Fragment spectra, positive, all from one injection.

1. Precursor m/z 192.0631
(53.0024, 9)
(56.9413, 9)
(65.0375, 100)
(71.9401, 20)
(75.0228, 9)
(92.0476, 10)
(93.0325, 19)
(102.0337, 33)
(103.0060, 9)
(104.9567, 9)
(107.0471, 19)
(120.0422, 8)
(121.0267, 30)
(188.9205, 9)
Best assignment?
C10H10NO3+; most likely C10H9NO3 as [M+H]+. No structure assigned. This scan alone may not settle the call. (p = 0.76). Retention time: 599 s.
Annotated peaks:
53.0024 C3HO+
65.0375 C5H5+
93.0325 C6H5O+
102.0337 C7H4N+
121.0267 C7H5O2+

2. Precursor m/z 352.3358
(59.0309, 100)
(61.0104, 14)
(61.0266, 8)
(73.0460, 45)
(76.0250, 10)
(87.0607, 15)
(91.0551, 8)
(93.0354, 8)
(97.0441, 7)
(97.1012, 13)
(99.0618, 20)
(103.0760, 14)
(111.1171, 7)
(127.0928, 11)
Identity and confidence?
Fragments with one fitting formula: 97.1012 C7H13+. Retention time: 601 s.

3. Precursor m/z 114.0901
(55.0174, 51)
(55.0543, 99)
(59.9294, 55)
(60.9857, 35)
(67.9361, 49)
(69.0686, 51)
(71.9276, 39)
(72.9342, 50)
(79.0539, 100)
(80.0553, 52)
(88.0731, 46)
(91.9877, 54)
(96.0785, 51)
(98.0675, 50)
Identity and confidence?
The ion is C6H12NO+. Much of the strong signal is not assigned to this ion. Retention time: 602 s.

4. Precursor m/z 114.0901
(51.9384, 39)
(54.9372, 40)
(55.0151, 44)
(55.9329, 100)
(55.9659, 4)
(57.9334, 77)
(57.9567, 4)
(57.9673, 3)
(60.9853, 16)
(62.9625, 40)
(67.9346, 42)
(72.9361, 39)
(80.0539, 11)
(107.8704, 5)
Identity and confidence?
Ion formula probably C6H12NO+. This scan alone may not settle the call. Much of the strong signal is not assigned to this ion. Retention time: 603 s.

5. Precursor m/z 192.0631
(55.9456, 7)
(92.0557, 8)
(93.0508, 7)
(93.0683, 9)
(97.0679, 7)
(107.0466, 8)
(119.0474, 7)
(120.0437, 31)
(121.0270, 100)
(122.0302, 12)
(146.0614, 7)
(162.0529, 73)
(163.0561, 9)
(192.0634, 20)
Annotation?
Ion formula probably C10H10NO3+. (p = 0.59). Retention time: 603 s.
Annotated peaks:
93.0683 C7H9+
119.0474 C8H7O+
120.0437 C7H6NO+
121.0270 C7H5O2+
162.0529 C9H8NO2+
192.0634 C10H10NO3+ precursor

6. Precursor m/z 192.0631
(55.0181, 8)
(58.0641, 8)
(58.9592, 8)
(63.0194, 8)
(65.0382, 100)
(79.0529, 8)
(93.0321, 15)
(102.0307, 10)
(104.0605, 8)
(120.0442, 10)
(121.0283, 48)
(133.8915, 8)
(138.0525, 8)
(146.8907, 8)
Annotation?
Ion formula probably C10H10NO3+. This scan alone may not settle the call. (p = 0.70). Retention time: 604 s.
Annotated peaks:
55.0181 C3H3O+
65.0382 C5H5+
79.0529 C6H7+
93.0321 C6H5O+
120.0442 C7H6NO+
121.0283 C7H5O2+

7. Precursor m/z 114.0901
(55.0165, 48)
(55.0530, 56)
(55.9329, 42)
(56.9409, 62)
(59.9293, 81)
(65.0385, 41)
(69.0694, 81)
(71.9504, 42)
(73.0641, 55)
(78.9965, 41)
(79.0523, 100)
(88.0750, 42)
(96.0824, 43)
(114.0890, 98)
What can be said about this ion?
The ion is C6H12NO+. Retention time: 607 s.

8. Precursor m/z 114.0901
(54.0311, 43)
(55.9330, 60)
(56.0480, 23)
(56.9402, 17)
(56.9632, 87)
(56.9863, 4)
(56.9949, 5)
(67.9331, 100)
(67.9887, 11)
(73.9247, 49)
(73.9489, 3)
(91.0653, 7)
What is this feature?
Ion formula probably C6H12NO+. This scan alone may not settle the call. Much of the strong signal is not assigned to this ion. Retention time: 608 s.

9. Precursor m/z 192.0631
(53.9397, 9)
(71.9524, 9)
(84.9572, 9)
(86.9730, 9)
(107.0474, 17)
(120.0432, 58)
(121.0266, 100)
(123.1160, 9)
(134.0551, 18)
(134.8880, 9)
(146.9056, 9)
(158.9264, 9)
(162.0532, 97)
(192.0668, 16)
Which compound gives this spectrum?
Ion formula probably C10H10NO3+. (p = 0.59). Retention time: 608 s.
Annotated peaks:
107.0474 C7H7O+
120.0432 C7H6NO+
121.0266 C7H5O2+
162.0532 C9H8NO2+

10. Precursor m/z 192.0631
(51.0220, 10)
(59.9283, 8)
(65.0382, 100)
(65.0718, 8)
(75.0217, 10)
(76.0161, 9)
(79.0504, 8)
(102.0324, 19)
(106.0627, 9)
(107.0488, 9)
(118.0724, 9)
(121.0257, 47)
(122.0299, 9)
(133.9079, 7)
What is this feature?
C10H10NO3+; most likely C10H9NO3 as [M+H]+. No structure assigned. This scan alone may not settle the call. (p = 0.78). Retention time: 609 s.
Annotated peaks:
51.0220 C4H3+
65.0382 C5H5+
102.0324 C7H4N+
107.0488 C7H7O+

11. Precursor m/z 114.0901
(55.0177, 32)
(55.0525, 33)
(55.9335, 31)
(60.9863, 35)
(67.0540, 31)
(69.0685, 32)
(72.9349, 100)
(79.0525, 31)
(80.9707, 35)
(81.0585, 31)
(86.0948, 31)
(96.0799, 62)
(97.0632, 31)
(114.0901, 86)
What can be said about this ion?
C6H12NO+; most likely C6H11NO as [M+H]+. No structure assigned. Retention time: 612 s.

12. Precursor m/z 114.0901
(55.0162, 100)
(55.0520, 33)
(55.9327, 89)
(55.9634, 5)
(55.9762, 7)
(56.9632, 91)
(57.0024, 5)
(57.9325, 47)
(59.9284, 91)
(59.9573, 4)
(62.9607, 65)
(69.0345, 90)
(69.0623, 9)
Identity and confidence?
Ion formula probably C6H12NO+. Much of the strong signal is not assigned to this ion. Retention time: 612 s.

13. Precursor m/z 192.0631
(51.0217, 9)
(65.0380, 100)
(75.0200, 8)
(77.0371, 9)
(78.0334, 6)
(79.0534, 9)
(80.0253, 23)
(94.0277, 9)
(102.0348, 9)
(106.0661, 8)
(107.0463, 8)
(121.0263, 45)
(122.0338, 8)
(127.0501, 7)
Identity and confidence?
Ion formula probably C10H10NO3+. This scan alone may not settle the call. (p = 0.71). Retention time: 614 s.
Annotated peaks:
51.0217 C4H3+
65.0380 C5H5+
77.0371 C6H5+
78.0334 C5H4N+
79.0534 C6H7+
80.0253 C5H4O+•
94.0277 C5H4NO+
121.0263 C7H5O2+

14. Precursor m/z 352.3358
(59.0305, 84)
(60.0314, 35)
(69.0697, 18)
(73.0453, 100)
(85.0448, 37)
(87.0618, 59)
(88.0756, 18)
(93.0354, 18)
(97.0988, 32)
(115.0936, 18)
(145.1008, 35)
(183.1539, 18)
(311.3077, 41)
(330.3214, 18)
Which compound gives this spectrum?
Fragments with one fitting formula: 145.1008 C11H13+, 88.0756 C4H10NO+, 69.0697 C5H9+. Retention time: 616 s.

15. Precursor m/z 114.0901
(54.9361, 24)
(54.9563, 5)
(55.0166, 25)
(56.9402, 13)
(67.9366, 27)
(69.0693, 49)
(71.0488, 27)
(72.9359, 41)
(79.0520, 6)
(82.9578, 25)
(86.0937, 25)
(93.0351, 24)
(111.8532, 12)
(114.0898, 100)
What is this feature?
Ion formula probably C6H12NO+. Retention time: 617 s.

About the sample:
Instrument: 6520 Quadrupole Time-of-Flight LC/MS
Run type: blank
Project: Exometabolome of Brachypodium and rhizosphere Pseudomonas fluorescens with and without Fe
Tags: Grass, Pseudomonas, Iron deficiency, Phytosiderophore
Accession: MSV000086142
